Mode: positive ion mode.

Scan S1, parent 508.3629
57.0701 10 C4H9+
67.0543 10 C5H7+
69.0698 34 C5H9+
71.0855 10 C5H11+
81.0698 22 C6H9+
83.0854 25 C6H11+
93.0697 8 C7H9+
95.0854 16 C7H11+
107.0853 11 C8H11+
109.1011 10 C8H13+
125.1322 8 C9H17+
135.0802 8 C9H11O+
156.1379 43 C9H18NO+
163.1112 8 C11H15O+
319.2260 32 C20H31O3+ (loss of C9H19NO3)
375.3040 13 C28H39+ (loss of CH11NO6)
423.2881 11 C28H39O3+ (loss of CH11NO3)
441.2988 15 C28H41O4+ (loss of CH9NO2)
467.3112 100
468.3153 17
476.2397 19
490.3129 12
Ion formula probably C29H50NO6+. Another ion of the same compound would help confirm this. Confidence 0.61. Elutes at 441 s.

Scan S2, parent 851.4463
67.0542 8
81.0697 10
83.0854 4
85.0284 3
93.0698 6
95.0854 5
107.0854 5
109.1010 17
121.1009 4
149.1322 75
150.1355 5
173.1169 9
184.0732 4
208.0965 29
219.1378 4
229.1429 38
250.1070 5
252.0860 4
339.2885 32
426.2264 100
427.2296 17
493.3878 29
Possibly a dimer of the ion at 426.2264. By mass alone: 173.1169 C9H17O3+, 149.1322 C11H17+, 109.1010 C8H13+, 95.0854 C7H11+, 93.0698 C7H9+, 81.0697 C6H9+, 67.0542 C5H7+. No formula scored well. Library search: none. Elutes at 448 s.

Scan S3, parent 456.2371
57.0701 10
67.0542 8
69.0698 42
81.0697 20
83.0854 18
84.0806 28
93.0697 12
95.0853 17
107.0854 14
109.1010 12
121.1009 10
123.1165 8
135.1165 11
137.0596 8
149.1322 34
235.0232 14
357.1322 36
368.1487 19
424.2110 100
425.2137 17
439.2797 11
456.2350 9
Precursor loses CH4O to 424.2110. Ranked ion formulas (unconfirmed): C26H34NO6+ (score 0.74, explains 92%). If C26H34NO6+: fragments: 424.2110 C25H30NO5+, 368.1487 C21H22NO5+, 357.1322 C20H21O6+, 235.0232 C11H7O6+, 149.1322 C11H17+, 137.0596 C8H9O2+, 135.1165 C10H15+, 123.1165 C9H15+, 121.1009 C9H13+, 109.1010 C8H13+, 107.0854 C8H11+, 95.0853 C7H11+, 93.0697 C7H9+, 84.0806 C5H10N+, 83.0854 C6H11+, 81.0697 C6H9+, 69.0698 C5H9+, 67.0542 C5H7+, 57.0701 C4H9+. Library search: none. Elutes at 452 s.

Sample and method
Source: Alternaria
Mass spectrometer: Q Exactive
Run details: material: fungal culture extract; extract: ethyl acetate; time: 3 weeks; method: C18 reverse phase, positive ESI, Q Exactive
Data set: Chemical and Genetic Fungal Diversity
